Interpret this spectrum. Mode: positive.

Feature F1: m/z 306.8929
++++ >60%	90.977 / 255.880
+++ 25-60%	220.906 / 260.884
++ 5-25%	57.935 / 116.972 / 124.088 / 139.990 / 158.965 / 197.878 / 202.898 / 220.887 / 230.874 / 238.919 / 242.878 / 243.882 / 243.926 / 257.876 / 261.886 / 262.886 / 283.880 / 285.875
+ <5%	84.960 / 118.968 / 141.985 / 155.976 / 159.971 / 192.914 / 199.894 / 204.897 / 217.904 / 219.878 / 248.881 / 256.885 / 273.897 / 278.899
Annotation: Likely inorganic or metal-containing ion. Retention time: 462 s.

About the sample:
Acquired on: Q Exactive
This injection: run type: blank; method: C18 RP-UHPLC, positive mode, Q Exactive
Title: ONR HumanStudy
Repository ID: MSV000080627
